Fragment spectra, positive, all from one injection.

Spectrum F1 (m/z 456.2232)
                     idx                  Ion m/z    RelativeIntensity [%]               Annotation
                       1                 301.1444                       23
                       2                 311.1651                       28 C20H23O3+ (C2H11NO6 lost)
                       3                 329.1763                       29
                       4                 339.1599                       31 C21H23O4+ (CH11NO5 lost)
                       5                 357.1330                       23 C20H21O6+ (C2H13NO3 lost)
                       6                 357.1713                       57
                       7                 361.1656                       24 C20H25O6+ (C2H9NO3 lost)
                       8                 375.1439                       31 C20H23O7+ (C2H11NO2 lost)
                       9                 375.1822                       73
                      10                 379.1783                       30
                      11                 385.1659                       44 C22H25O6+ (H9NO3 lost)
                      12                 393.1473                       28
                      13                 393.1985                       29
                      14                 403.1758                       88 C22H27O7+ (2 H2O + NH3 lost)
                      15                 421.1459                       42
                      16                 421.1875                      100
                      17                 438.2659                       41
                      18                 439.2084                       28
Result: Composition C22H34NO9+; not identified further. RT = 349 s

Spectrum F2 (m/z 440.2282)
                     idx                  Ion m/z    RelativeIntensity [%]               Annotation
                       1                  91.0543                       16                  C7H7+
                       2                 119.0857                       22                 C9H11+
                       3                 209.1331                       16                C16H17+
                       4                 313.1437                       18 C19H21O4+ (C3H13NO4 lost)
                       5                 341.1380                       19 C20H21O5+ (C2H13NO3 lost)
                       6                 341.1753                       33 C21H25O4+ (CH9NO4 lost)
                       7                 359.1483                       33 C20H23O6+ (C2H11NO2 lost)
                       8                 359.1862                       35 C21H27O5+ (CH7NO3 lost)
                       9                 369.1692                       27 C22H25O5+ (H9NO3 lost)
                      10                 377.1591                       28 C20H25O7+ (C2H9NO lost)
                      11                 386.1892                       22
                      12                 387.1418                       24
                      13                 387.1808                       51 C22H27O6+ (2 H2O + NH3 lost)
                      14                 405.1526                       46
                      15                 405.1923                       54 C22H29O7+ (H2O + NH3 lost)
                      16                 422.1649                      100
                      17                 423.1563                       30
                      18                 423.2050                       19
Result: C22H34NO8+; most likely C22H30O8 as [M+NH4]+. No structure assigned. RT = 353 s

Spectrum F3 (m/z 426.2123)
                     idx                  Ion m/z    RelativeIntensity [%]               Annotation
                       1                 285.1483                        9 C18H21O3+ (C3H11NO5 lost)
                       2                 299.1645                       14 C19H23O3+ (C2H9NO5 lost)
                       3                 313.1436                       10 C19H21O4+ (C2H11NO4 lost)
                       4                 317.1752                       11 C19H25O4+ (C2H7NO4 lost)
                       5                 327.1592                       25 C20H23O4+ (CH9NO4 lost)
                       6                 331.1543                       13 C19H23O5+ (C2H9NO3 lost)
                       7                 345.1326                       10 C19H21O6+ (C2H11NO2 lost)
                       8                 345.1700                       34 C20H25O5+ (CH7NO3 lost)
                       9                 355.1539                       13 C21H23O5+ (H9NO3 lost)
                      10                 363.1430                       12 C19H23O7+ (C2H9NO lost)
                      11                 363.1811                       19 C20H27O6+ (CH5NO2 lost)
                      12                 373.1646                       37 C21H25O6+ (2 H2O + NH3 lost)
                      13                 373.2031                       12
                      14                 391.1365                       15
                      15                 391.1752                       58 C21H27O7+ (H2O + NH3 lost)
                      16                 408.2306                      100
                      17                 409.1461                       12
                      18                 409.1861                       28   C21H29O8+ (NH3 lost)
Result: C21H32NO8+; most likely C21H28O8 as [M+NH4]+. No structure assigned. RT = 359 s

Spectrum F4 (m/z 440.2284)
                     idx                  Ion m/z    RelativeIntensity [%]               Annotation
                       1                 313.1436                       25 C19H21O4+ (C3H13NO4 lost)
                       2                 313.1801                       34 C20H25O3+ (C2H9NO5 lost)
                       3                 323.1640                       26 C21H23O3+ (CH11NO5 lost)
                       4                 331.1540                       25 C19H23O5+ (C3H11NO3 lost)
                       5                 341.1752                       49 C21H25O4+ (CH9NO4 lost)
                       6                 345.1705                       27 C20H25O5+ (C2H9NO3 lost)
                       7                 359.1479                       41
                       8                 359.1859                       61 C21H27O5+ (CH7NO3 lost)
                       9                 369.1698                       40 C22H25O5+ (H9NO3 lost)
                      10                 377.1588                       44 C20H25O7+ (C2H9NO lost)
                      11                 377.1971                       32 C21H29O6+ (CH5NO2 lost)
                      12                 387.1414                       36
                      13                 387.1808                       83 C22H27O6+ (2 H2O + NH3 lost)
                      14                 405.1528                       73
                      15                 405.1920                       99 C22H29O7+ (H2O + NH3 lost)
                      16                 408.2306                      100
                      17                 423.1533                       45
                      18                 423.2035                       43
Result: C22H34NO8+; most likely C22H30O8 as [M+NH4]+. No structure assigned. RT = 365 s

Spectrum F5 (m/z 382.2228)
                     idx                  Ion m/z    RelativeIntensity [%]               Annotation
                       1                 241.1232                       14
                       2                 255.1384                       22 C17H19O2+ (C3H13NO4 lost)
                       3                 257.1539                       18 C17H21O2+ (C3H11NO4 lost)
                       4                 259.1334                       16
                       5                 273.1487                       21 C17H21O3+ (C3H11NO3 lost)
                       6                 283.1333                       26 C18H19O3+ (C2H13NO3 lost)
                       7                 283.1695                       21 C19H23O2+ (CH9NO4 lost)
                       8                 301.1437                       52 C18H21O4+ (C2H11NO2 lost)
                       9                 301.1798                       28 C19H25O3+ (CH7NO3 lost)
                      10                 305.1384                       15 C17H21O5+ (C3H11NO lost)
                      11                 311.1643                       18 C20H23O3+ (H9NO3 lost)
                      12                 319.1542                       56 C18H23O5+ (C2H9NO lost)
                      13                 329.1383                       42
                      14                 329.1753                       44 C20H25O4+ (2 H2O + NH3 lost)
                      15                 347.1489                      100
                      16                 347.1864                       56 C20H27O5+ (H2O + NH3 lost)
                      17                 365.1596                       89
                      18                 365.1979                       30
Result: C20H32NO6+; most likely C20H28O6 as [M+NH4]+. No structure assigned. RT = 369 s

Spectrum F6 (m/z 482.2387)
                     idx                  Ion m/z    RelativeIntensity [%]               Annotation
                       1                  95.0493                       25                 C6H7O+
                       2                 107.0856                       27                 C8H11+
                       3                 109.0650                       30                 C7H9O+
                       4                 119.0856                       28                 C9H11+
                       5                 171.1165                       31                C13H15+
                       6                 355.1905                       25 C22H27O4+ (C2H9NO5 lost)
                       7                 365.1744                       28 C23H25O4+ (CH11NO5 lost)
                       8                 383.1861                       54 C23H27O5+ (CH9NO4 lost)
                       9                 401.1579                       32
                      10                 401.2009                       56
                      11                 411.1766                       35
                      12                 419.1600                       31
                      13                 419.2084                       28
                      14                 429.1903                       66 C24H29O7+ (2 H2O + NH3 lost)
                      15                 447.1570                       38
                      16                 447.2084                      100
                      17                 465.1718                       35
                      18                 465.2165                       30
Result: C24H36NO9+; most likely C24H32O9 as [M+NH4]+. No structure assigned. RT = 370 s

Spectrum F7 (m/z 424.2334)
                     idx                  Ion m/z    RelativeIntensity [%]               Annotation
                       1                 283.1333                       17
                       2                 297.1487                       26 C19H21O3+ (C3H13NO4 lost)
                       3                 301.1437                       16
                       4                 315.1593                       30 C19H23O4+ (C3H11NO3 lost)
                       5                 325.1431                       31 C20H21O4+ (C2H13NO3 lost)
                       6                 325.1804                       31 C21H25O3+ (CH9NO4 lost)
                       7                 329.1381                       21 C19H21O5+ (C3H13NO2 lost)
                       8                 329.1750                       17 C20H25O4+ (C2H9NO3 lost)
                       9                 343.1540                       60 C20H23O5+ (C2H11NO2 lost)
                      10                 343.1913                       37 C21H27O4+ (CH7NO3 lost)
                      11                 353.1752                       23 C22H25O4+ (H9NO3 lost)
                      12                 361.1646                       56 C20H25O6+ (C2H9NO lost)
                      13                 371.1483                       43
                      14                 371.1861                       51 C22H27O5+ (2 H2O + NH3 lost)
                      15                 389.1590                      100
                      16                 389.1976                       67
                      17                 407.1695                       83
                      18                 407.2098                       25
Result: C22H34NO7+; most likely C22H30O7 as [M+NH4]+. No structure assigned. RT = 375 s

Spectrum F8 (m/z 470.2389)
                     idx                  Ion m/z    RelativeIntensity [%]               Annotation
                       1                 107.0858                       24                 C8H11+
                       2                 109.0649                       19                 C7H9O+
                       3                 123.0807                       21                C8H11O+
                       4                 215.1276                      100              C11H19O4+
                       5                 325.1804                       20 C21H25O3+ (C2H11NO6 lost)
                       6                 343.1570                       21
                       7                 343.1885                       20
                       8                 353.1751                       22 C22H25O4+ (CH11NO5 lost)
                       9                 371.1473                       21
                      10                 371.1858                       36 C22H27O5+ (CH9NO4 lost)
                      11                 389.1576                       29
                      12                 389.1975                       40
                      13                 399.1790                       36
                      14                 407.1623                       21
                      15                 417.1942                       60
                      16                 435.1599                       38
                      17                 435.2115                       58
                      18                 453.1643                       23
Result: C23H36NO9+; most likely C23H32O9 as [M+NH4]+. No structure assigned. This scan alone may not settle the call. RT = 377 s

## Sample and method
Source given for the study: Ocean Environmental Samples
Mass spectrometer: Q Exactive
Method: Q Exactive LC-MS
Dataset: 220420 PlumesBlooms EnvMetabOrbi
